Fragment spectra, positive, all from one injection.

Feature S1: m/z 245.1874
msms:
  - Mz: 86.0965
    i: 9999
    label: "C5H12N+"
  - Mz: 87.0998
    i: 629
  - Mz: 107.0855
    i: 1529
    label: "C8H11+"
  - Mz: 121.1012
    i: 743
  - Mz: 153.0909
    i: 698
    label: "C9H13O2+ loss of C3H12N2O"
  - Mz: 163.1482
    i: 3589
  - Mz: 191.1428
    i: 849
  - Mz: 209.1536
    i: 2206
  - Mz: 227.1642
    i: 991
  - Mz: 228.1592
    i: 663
    label: "C12H22NO3+ loss of NH3"
-> [M+H]+ of C12H24N2O3; a weak lead is Leucylleucine, CC(C)CC(N)C(=O)NC(CC(C)C)C(=O)O or something close to it. This scan alone may not settle the call. Retention 154 s.
Structure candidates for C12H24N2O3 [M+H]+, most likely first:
  Leucylleucine, CC(C)CC(N)C(=O)NC(CC(C)C)C(=O)O 5%
  H-Leu-Ile-OH, CCC(C)C(NC(=O)C(N)CC(C)C)C(=O)O 3%
  Isoleucylisoleucine, CCC(C)C(N)C(=O)NC(C(=O)O)C(C)CC 3%
  other 89%

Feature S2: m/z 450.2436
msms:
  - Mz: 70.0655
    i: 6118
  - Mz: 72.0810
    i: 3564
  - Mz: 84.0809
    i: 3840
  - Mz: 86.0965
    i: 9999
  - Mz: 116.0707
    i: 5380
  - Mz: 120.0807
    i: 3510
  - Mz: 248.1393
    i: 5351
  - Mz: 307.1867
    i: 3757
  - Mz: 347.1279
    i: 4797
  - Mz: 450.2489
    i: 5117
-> Small ions: 120.0807 C8H10N+, 116.0707 C5H10NO2+, 86.0965 C5H12N+, 84.0809 C5H10N+, 72.0810 C4H10N+, 70.0655 C4H8N+. Retention 153 s.

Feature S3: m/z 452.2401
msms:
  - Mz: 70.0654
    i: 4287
    label: "C4H8N+"
  - Mz: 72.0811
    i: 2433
    label: "C4H10N+"
  - Mz: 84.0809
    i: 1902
    label: "C5H10N+"
  - Mz: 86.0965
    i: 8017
    label: "C5H12N+"
  - Mz: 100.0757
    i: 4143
    label: "C5H10NO+"
  - Mz: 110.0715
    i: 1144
    label: "C5H8N3+"
  - Mz: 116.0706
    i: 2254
    label: "C5H10NO2+"
  - Mz: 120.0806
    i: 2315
    label: "C8H10N+"
  - Mz: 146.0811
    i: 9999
    label: "C6H12NO3+"
  - Mz: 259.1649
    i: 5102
    label: "C12H23N2O4+"
-> Likely formula C22H33N3O7 ([M+H]+, ion C22H34N3O7+). Likely class: Carboxylic acids and derivatives. Retention 151 s.

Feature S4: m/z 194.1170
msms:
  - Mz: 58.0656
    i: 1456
    label: "C3H8N+"
  - Mz: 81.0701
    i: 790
    label: "C6H9+"
  - Mz: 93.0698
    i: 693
    label: "C7H9+"
  - Mz: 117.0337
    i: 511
    label: "C8H5O+ loss of C3H11NO"
  - Mz: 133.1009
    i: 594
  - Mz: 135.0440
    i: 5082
    label: "C8H7O2+ loss of C3H9N"
  - Mz: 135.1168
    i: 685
    label: "C10H15+ loss of CHNO2"
  - Mz: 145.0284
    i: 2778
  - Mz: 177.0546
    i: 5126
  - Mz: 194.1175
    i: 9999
    label: "C11H16NO2+ precursor"
-> Best ion formula, uncertain: C11H16NO2+. Retention 153 s.
Structure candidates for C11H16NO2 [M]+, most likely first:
  (4-carboxyphenyl)methyl-trimethylazanium, C[N+](C)(C)Cc1ccc(C(=O)O)cc1 16%
  other 84%

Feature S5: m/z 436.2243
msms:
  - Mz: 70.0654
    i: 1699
    label: "C4H8N+"
  - Mz: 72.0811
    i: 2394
    label: "C4H10N+"
  - Mz: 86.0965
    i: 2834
    label: "C5H12N+"
  - Mz: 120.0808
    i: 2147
    label: "C8H10N+"
  - Mz: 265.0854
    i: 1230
    label: "C17H13O3+"
  - Mz: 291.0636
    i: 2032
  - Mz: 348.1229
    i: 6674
    label: "C21H18NO4+ loss of C4H12N2"
  - Mz: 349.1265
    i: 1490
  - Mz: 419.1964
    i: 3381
    label: "C25H27N2O4+ loss of NH3"
  - Mz: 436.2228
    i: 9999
    label: "C25H30N3O4+ precursor"
-> Likely formula C25H29N3O4 ([M+H]+, ion C25H30N3O4+). Retention 152 s.
Structure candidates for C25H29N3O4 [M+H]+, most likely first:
  Cadabicine, O=C1C=Cc2ccc(O)c(c2)Oc2ccc(cc2)C=CC(=O)NCCCNCCCCN1 22%
  O=C1C=Cc2ccc(cc2)Oc2cc(ccc2O)C=CC(=O)NCCCNCCCCN1 (in silico) 6%
  other 72%

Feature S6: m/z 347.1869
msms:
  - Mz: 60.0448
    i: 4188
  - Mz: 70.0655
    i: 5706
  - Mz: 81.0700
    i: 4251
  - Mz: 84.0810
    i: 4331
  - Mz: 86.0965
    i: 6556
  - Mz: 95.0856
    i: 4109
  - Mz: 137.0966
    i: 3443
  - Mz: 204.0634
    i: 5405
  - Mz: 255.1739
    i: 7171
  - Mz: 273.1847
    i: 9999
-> Small ions: 137.0966 C9H13O+, 95.0856 C7H11+, 86.0965 C5H12N+, 84.0810 C5H10N+, 81.0700 C6H9+, 70.0655 C4H8N+, 60.0448 C2H6NO+. Ranked ion formulas (unconfirmed): C19H28N2O2P+ (score 0.51, explains 90%); C21H23N4O+ (score 0.29, explains 86%). Top candidate: [M+H]+ of C19H27N2O2P. Retention 156 s.

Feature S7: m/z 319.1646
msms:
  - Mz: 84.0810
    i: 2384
    label: "C5H10N+"
  - Mz: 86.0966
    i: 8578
    label: "C5H12N+"
  - Mz: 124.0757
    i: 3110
    label: "C7H10NO+"
  - Mz: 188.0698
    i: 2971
    label: "C11H10NO2+"
  - Mz: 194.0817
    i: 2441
    label: "C10H12NO3+"
  - Mz: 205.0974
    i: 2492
    label: "C11H13N2O2+"
  - Mz: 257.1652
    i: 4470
    label: "C16H21N2O+ loss of CH2O3"
  - Mz: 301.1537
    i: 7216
    label: "C17H21N2O3+ loss of H2O"
  - Mz: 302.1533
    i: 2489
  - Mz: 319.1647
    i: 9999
    label: "C17H23N2O4+ precursor"
-> Likely formula C17H22N2O4 ([M+H]+, ion C17H23N2O4+). This scan alone may not settle the call. Retention 158 s.
Structure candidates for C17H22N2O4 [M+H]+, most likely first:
  CCc1c(Cc2[nH]c(C(=O)O)c(C)c2CC)[nH]c(C(=O)O)c1C 23%
  CN1C(=O)COCC1C(O)c1ccc(NC(=O)C2CCC2)cc1 3%
  other 74%

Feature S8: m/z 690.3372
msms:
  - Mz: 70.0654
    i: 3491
    label: "C4H8N+"
  - Mz: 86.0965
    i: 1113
    label: "C5H12N+"
  - Mz: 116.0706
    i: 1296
    label: "C5H10NO2+"
  - Mz: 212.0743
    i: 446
    label: "C10H14NO2S+"
  - Mz: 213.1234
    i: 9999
    label: "C10H17N2O3+"
  - Mz: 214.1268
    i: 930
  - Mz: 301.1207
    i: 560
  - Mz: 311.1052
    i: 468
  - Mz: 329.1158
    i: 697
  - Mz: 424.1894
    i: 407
    label: "C20H30N3O5S+"
-> Likely formula C30H51N5O11S ([M+H]+, ion C30H52N5O11S+). Retention 158 s.
Structure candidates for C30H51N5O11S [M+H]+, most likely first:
  CSCCC(NCC(=O)C(O)C(O)C(O)CO)C(=O)NC(C)C(=O)NC(CC(C)C)C(=O)N1CCCC1C(=O)N1CCCC1C(=O)O (in silico) 20%
  other 80%

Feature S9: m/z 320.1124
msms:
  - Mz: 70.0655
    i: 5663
    label: "C4H8N+"
  - Mz: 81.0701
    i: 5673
    label: "C6H9+"
  - Mz: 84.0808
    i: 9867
    label: "C5H10N+"
  - Mz: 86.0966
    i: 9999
    label: "C5H12N+"
  - Mz: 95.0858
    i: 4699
    label: "C7H11+"
  - Mz: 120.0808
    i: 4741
    label: "C8H10N+"
  - Mz: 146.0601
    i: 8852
    label: "C9H8NO+"
  - Mz: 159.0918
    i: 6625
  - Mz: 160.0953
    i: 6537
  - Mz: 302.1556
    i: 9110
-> Best ion formula, uncertain: C16H18NO6+. Retention 151 s.

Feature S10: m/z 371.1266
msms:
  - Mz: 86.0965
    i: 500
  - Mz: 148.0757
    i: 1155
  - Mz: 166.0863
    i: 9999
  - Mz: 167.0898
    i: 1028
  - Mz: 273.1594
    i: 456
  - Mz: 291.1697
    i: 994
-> Small ions: 86.0965 C5H12N+. Ranked ion formulas (unconfirmed): C16H23N2O6S+ (score 0.32, explains 91%). Retention 154 s.

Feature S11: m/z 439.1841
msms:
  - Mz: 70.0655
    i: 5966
    label: "C4H8N+"
  - Mz: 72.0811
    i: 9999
    label: "C4H10N+"
  - Mz: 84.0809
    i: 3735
    label: "C5H10N+"
  - Mz: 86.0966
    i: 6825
    label: "C5H12N+"
  - Mz: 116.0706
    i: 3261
    label: "C5H10NO2+"
  - Mz: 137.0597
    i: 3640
    label: "C8H9O2+"
  - Mz: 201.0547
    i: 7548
    label: "C12H9O3+"
  - Mz: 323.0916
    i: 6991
    label: "C19H15O5+"
  - Mz: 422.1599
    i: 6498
    label: "C24H24NO6+ loss of NH3"
  - Mz: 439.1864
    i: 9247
    label: "C24H27N2O6+ precursor"
-> Likely formula C24H26N2O6 ([M+H]+, ion C24H27N2O6+). This scan alone may not settle the call. Retention 159 s.

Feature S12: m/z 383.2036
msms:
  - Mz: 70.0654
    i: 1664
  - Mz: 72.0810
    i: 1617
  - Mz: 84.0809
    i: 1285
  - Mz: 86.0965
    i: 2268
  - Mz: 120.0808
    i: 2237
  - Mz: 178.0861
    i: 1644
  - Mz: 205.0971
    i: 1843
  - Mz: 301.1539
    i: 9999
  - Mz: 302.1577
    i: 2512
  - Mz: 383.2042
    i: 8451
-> Small ions: 120.0808 C8H10N+, 86.0965 C5H12N+, 84.0809 C5H10N+, 72.0810 C4H10N+, 70.0654 C4H8N+. Retention 151 s.

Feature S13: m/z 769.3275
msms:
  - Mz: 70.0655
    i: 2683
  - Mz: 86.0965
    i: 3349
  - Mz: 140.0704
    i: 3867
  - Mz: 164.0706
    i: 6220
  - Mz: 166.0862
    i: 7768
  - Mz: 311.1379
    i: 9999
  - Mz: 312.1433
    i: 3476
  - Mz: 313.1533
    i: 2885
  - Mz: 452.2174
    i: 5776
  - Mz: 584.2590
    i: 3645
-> Small ions: 86.0965 C5H12N+, 70.0655 C4H8N+. Retention 151 s.

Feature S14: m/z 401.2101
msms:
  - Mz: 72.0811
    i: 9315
    label: "C4H10N+"
  - Mz: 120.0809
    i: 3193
    label: "C8H10N+"
  - Mz: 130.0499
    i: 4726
    label: "C5H8NO3+"
  - Mz: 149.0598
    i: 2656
    label: "C9H9O2+"
  - Mz: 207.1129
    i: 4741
    label: "C11H15N2O2+"
  - Mz: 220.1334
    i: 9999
    label: "C13H18NO2+"
  - Mz: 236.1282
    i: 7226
    label: "C13H18NO3+"
  - Mz: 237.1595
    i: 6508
    label: "C13H21N2O2+"
  - Mz: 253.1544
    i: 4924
    label: "C13H21N2O3+"
  - Mz: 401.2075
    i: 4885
    label: "C22H29N2O5+ precursor"
-> Likely formula C22H28N2O5 ([M+H]+, ion C22H29N2O5+). Retention 157 s.
Structure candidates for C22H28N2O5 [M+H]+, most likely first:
  O=C(CCc1ccc(O)cc1)NCCCCNC(=O)CCc1ccc(O)c(O)c1 (in silico) 9%
  O=C(CCc1cccc(O)c1)NCCCCNC(=O)CCc1ccc(O)c(O)c1 (in silico) 3%
  other 88%

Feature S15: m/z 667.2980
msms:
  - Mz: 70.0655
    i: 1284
    label: "C4H8N+"
  - Mz: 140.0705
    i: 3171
    label: "C7H10NO2+"
  - Mz: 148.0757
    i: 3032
    label: "C9H10NO+"
  - Mz: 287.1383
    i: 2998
    label: "C16H19N2O3+"
  - Mz: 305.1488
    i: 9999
    label: "C16H21N2O4+"
  - Mz: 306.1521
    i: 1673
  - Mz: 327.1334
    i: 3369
    label: "C18H19N2O4+"
  - Mz: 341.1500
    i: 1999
    label: "C19H21N2O4+"
  - Mz: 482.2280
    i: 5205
    label: "C26H32N3O6+"
  - Mz: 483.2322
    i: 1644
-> Likely formula C34H42N4O10 ([M+H]+, ion C34H43N4O10+). Retention 153 s.
Structure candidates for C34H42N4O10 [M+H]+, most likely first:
  COC(=O)C1C(=O)c2c([nH]c(CC3NC(=O)C(C)=C3CCO)c2C)C1c1[nH]c(CC2NC(=O)C(C(O)CO)=C2C)c(C)c1CCC(=O)O (in silico) 7%
  Cc1c(C=O)[nH]c(Cc2[nH]c3c(c2C)C(=O)C(C(=O)O)C3c2[nH]c(CC3NC(=O)C(C(O)CO)C3C)c(C)c2CCC(=O)O)c1CCO (in silico) 3%
  other 90%

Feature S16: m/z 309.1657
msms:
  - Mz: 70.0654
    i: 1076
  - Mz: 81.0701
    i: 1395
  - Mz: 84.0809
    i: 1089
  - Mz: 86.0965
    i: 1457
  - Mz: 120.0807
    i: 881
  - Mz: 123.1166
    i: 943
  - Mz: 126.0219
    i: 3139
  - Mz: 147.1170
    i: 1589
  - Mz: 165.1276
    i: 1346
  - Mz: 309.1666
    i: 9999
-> Small ions: 147.1170 C11H15+, 123.1166 C9H15+, 86.0965 C5H12N+, 84.0809 C5H10N+, 81.0701 C6H9+, 70.0654 C4H8N+. Retention 149 s.

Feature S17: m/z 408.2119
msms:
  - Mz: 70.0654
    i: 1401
    label: "C4H8N+"
  - Mz: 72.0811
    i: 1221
    label: "C4H10N+"
  - Mz: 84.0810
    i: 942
    label: "C5H10N+"
  - Mz: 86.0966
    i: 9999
    label: "C5H12N+"
  - Mz: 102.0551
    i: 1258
    label: "C4H8NO2+"
  - Mz: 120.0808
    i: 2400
    label: "C8H10N+"
  - Mz: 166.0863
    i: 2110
    label: "C9H12NO2+"
  - Mz: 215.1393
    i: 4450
    label: "C10H19N2O3+"
  - Mz: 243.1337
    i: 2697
    label: "C11H19N2O4+"
  - Mz: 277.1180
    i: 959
    label: "C14H17N2O4+"
-> [M+H]+ of C20H29N3O6; a weak lead is Ile-Glu-Phe, CCC(C)C(N)C(=O)NC(CCC(=O)O)C(=O)NC(Cc1ccccc1)C(=O)O or something close to it. Retention 149 s.
Structure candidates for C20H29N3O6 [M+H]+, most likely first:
  Ile-Glu-Phe, CCC(C)C(N)C(=O)NC(CCC(=O)O)C(=O)NC(Cc1ccccc1)C(=O)O 34%
  Leu-Glu-Phe, CC(C)CC(N)C(=O)NC(CCC(=O)O)C(=O)NC(Cc1ccccc1)C(=O)O 9%
  Glu-Ile-Phe, CCC(C)C(NC(=O)C(N)CCC(=O)O)C(=O)NC(Cc1ccccc1)C(=O)O 4%
  other 53%

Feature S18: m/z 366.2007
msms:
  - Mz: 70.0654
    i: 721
    label: "C4H8N+"
  - Mz: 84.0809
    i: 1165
    label: "C5H10N+"
  - Mz: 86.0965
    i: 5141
    label: "C5H12N+"
  - Mz: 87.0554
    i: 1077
    label: "C3H7N2O+"
  - Mz: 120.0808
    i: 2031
    label: "C8H10N+"
  - Mz: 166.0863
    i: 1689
    label: "C9H12NO2+"
  - Mz: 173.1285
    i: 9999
    label: "C8H17N2O2+"
  - Mz: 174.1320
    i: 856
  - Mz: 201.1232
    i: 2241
    label: "C9H17N2O3+"
  - Mz: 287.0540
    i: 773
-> [M+H]+ of C18H27N3O5; a weak lead is Ser-Leu-Phe, CC(C)CC(NC(=O)C(N)CO)C(=O)NC(Cc1ccccc1)C(=O)O or something close to it. Likely class: Polypeptides. Retention 152 s.
Structure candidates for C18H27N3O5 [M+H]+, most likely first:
  Ser-Ile-Phe, CCC(C)C(NC(=O)C(N)CO)C(=O)NC(Cc1ccccc1)C(=O)O 23%
  Ser-Leu-Phe, CC(C)CC(NC(=O)C(N)CO)C(=O)NC(Cc1ccccc1)C(=O)O 13%
  other 64%

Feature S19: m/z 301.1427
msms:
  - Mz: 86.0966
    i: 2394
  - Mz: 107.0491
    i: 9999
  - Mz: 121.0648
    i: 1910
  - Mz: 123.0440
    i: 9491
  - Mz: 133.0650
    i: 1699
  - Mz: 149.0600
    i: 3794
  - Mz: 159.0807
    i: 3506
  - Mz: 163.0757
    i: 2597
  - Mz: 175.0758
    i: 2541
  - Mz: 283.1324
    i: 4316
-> Losses from the precursor: H2O to 283.1324. Small ions: 86.0966 C5H12N+. Retention 157 s.

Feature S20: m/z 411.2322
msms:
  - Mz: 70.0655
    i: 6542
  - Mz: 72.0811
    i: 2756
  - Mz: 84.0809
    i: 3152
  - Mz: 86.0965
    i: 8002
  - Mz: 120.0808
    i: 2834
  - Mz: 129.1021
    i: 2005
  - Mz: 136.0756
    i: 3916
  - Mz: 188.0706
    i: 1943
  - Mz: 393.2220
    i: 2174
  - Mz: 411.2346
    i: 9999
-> Losses from the precursor: H2O to 393.2220. Small ions: 120.0808 C8H10N+, 86.0965 C5H12N+, 84.0809 C5H10N+, 72.0811 C4H10N+, 70.0655 C4H8N+. Ranked ion formulas (unconfirmed): C17H35N2O9+ (score 0.47, explains 93%). Retention 155 s.

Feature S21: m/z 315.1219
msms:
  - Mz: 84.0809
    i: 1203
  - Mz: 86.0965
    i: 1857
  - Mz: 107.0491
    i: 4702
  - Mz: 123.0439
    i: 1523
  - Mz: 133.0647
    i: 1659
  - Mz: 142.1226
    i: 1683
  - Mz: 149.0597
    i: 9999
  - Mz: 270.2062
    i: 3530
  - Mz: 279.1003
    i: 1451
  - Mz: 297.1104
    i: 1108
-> Losses from the precursor: H2O to 297.1104, 2 H2O to 279.1003. Small ions: 86.0965 C5H12N+, 84.0809 C5H10N+. Retention 152 s.

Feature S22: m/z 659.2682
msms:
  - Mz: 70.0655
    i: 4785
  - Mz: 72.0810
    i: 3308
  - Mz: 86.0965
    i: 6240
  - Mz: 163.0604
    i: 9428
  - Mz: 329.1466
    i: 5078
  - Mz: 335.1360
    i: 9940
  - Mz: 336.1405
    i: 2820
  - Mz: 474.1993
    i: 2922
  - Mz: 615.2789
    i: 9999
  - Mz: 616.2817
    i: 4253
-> Losses from the precursor: CO2 to 615.2789. Small ions: 86.0965 C5H12N+, 72.0810 C4H10N+, 70.0655 C4H8N+. Retention 157 s.

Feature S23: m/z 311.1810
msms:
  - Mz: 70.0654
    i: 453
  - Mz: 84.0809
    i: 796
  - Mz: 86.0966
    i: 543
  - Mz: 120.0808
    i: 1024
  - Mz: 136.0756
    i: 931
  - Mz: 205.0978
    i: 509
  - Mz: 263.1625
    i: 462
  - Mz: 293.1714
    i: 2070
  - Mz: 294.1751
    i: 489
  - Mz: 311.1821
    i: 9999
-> Losses from the precursor: H2O to 293.1714. Small ions: 120.0808 C8H10N+, 86.0966 C5H12N+, 84.0809 C5H10N+, 70.0654 C4H8N+. Ranked ion formulas (unconfirmed): C12H27N2O7+ (score 0.40, explains 81%). Retention 153 s.

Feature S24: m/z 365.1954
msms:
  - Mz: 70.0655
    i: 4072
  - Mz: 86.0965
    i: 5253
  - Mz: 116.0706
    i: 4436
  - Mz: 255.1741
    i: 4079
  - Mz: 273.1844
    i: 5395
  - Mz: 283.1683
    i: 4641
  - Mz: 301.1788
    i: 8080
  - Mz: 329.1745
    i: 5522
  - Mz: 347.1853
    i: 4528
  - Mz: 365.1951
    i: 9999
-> Losses from the precursor: H2O to 347.1853, 2 H2O to 329.1745, CH2O2 + H2O to 301.1788. Small ions: 116.0706 C5H10NO2+, 86.0965 C5H12N+, 70.0655 C4H8N+. Retention 155 s.

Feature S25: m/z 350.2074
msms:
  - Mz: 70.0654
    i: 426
    label: "C4H8N+"
  - Mz: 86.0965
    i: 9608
    label: "C5H12N+"
  - Mz: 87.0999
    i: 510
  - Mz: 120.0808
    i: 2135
    label: "C8H10N+"
  - Mz: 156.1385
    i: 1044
    label: "C9H18NO+"
  - Mz: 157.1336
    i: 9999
    label: "C8H17N2O+"
  - Mz: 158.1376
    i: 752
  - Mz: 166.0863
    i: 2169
    label: "C9H12NO2+"
  - Mz: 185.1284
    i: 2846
    label: "C9H17N2O2+"
-> Likely formula C18H27N3O4 ([M+H]+, ion C18H28N3O4+). Likely class: Polypeptides. Retention 154 s.
Structure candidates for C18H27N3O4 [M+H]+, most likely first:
  Ala-Ile-Phe, CCC(C)C(NC(=O)C(C)N)C(=O)NC(Cc1ccccc1)C(=O)O 8%
  Leu-Ala-Phe, CC(C)CC(N)C(=O)NC(C)C(=O)NC(Cc1ccccc1)C(=O)O 5%
  other 87%

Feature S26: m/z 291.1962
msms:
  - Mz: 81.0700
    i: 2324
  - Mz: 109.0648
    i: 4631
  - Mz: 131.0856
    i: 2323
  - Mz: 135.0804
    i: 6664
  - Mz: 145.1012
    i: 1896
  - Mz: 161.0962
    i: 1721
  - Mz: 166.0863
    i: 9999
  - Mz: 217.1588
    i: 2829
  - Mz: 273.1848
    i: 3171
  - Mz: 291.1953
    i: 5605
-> Losses from the precursor: H2O to 273.1848. Small ions: 145.1012 C11H13+, 131.0856 C10H11+, 81.0700 C6H9+. Retention 154 s.

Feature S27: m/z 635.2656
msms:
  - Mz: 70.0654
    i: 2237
    label: "C4H8N+"
  - Mz: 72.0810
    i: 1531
    label: "C4H10N+"
  - Mz: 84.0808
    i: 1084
    label: "C5H10N+"
  - Mz: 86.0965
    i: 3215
    label: "C5H12N+"
  - Mz: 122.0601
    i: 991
    label: "C7H8NO+"
  - Mz: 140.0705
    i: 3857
    label: "C7H10NO2+"
  - Mz: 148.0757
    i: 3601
    label: "C9H10NO+"
  - Mz: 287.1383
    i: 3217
    label: "C16H19N2O3+"
  - Mz: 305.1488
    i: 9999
    label: "C16H21N2O4+"
  - Mz: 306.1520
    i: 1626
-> Likely formula C33H38N4O9 ([M+H]+, ion C33H39N4O9+). This scan alone may not settle the call. Retention 155 s.

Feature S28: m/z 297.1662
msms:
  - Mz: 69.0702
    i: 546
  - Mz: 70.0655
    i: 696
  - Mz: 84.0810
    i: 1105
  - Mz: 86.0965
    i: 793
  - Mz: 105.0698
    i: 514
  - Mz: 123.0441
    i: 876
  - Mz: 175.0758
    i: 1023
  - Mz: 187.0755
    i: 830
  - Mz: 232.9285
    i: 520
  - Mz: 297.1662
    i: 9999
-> Small ions: 105.0698 C8H9+, 86.0965 C5H12N+, 84.0810 C5H10N+, 70.0655 C4H8N+, 69.0702 C5H9+. Retention 158 s.

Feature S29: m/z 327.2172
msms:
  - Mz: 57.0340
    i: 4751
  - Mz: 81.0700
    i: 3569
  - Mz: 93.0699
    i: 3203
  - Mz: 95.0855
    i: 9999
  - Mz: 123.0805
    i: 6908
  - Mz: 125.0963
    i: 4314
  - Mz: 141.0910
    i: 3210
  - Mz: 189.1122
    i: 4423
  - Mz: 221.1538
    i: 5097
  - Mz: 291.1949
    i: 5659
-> Losses from the precursor: 2 H2O to 291.1949. Small ions: 95.0855 C7H11+, 93.0699 C7H9+, 81.0700 C6H9+, 57.0340 C3H5O+. Retention 155 s.

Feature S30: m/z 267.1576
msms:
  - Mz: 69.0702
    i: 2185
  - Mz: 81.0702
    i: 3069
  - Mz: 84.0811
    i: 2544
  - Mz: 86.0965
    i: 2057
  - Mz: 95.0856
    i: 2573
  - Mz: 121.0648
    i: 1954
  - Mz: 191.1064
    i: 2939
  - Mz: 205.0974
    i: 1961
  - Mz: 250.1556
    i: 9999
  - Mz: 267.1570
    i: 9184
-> Small ions: 95.0856 C7H11+, 86.0965 C5H12N+, 84.0811 C5H10N+, 81.0702 C6H9+, 69.0702 C5H9+. Retention 156 s.

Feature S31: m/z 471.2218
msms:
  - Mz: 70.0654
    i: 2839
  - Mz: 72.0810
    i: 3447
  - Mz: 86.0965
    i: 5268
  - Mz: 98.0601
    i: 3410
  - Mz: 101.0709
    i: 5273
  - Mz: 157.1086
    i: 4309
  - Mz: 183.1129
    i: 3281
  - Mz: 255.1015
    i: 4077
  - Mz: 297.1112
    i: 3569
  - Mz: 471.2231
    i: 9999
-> Small ions: 101.0709 C4H9N2O+, 86.0965 C5H12N+, 72.0810 C4H10N+, 70.0654 C4H8N+. Retention 151 s.

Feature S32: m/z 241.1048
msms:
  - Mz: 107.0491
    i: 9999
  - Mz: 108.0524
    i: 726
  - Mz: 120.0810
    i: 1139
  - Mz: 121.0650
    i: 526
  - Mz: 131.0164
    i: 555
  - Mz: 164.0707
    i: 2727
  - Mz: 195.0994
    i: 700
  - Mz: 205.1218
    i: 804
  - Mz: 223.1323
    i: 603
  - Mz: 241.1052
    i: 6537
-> Small ions: 120.0810 C8H10N+. Retention 149 s.

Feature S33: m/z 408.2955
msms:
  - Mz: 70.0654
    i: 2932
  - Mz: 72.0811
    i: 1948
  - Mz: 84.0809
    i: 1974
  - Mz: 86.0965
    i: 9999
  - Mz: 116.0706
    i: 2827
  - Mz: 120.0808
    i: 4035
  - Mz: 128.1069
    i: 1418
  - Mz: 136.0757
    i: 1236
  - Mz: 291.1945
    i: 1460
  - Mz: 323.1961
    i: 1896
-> Small ions: 120.0808 C8H10N+, 116.0706 C5H10NO2+, 86.0965 C5H12N+, 84.0809 C5H10N+, 72.0811 C4H10N+, 70.0654 C4H8N+. Ranked ion formulas (unconfirmed): C20H42NO7+ (score 0.58, explains 90%). Retention 155 s.

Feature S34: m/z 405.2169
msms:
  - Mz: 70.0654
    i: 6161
    label: "C4H8N+"
  - Mz: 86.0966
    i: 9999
    label: "C5H12N+"
  - Mz: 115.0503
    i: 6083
    label: "C4H7N2O2+"
  - Mz: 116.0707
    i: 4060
    label: "C5H10NO2+"
  - Mz: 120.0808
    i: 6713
    label: "C8H10N+"
  - Mz: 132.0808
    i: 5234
    label: "C9H10N+"
  - Mz: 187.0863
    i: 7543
    label: "C11H11N2O+"
  - Mz: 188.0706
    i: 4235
    label: "C11H10NO2+"
  - Mz: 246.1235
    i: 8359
    label: "C13H16N3O2+"
  - Mz: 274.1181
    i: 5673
    label: "C14H16N3O3+"
-> Likely formula C20H28N4O5 ([M+H]+, ion C20H29N4O5+). Retention 155 s.
Structure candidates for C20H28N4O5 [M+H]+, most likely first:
  CCC(C)C(NC(=O)C(Cc1c[nH]c2ccccc12)NC(=O)C(N)CO)C(=O)O 22%
  CC(C)CC(NC(=O)C(Cc1c[nH]c2ccccc12)NC(=O)C(N)CO)C(=O)O 9%
  other 69%

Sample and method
Organism: Mus musculus
Instrument: Q Exactive
Study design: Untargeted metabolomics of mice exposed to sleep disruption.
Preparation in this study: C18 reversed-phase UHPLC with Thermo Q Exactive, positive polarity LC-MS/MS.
Sample metadata: treatment: sleep disruption (group not specified); strain: C57BL/6N; method: C18 reversed-phase UHPLC, positive mode, Q Exactive
Data set: ONR MouseStudy
MassIVE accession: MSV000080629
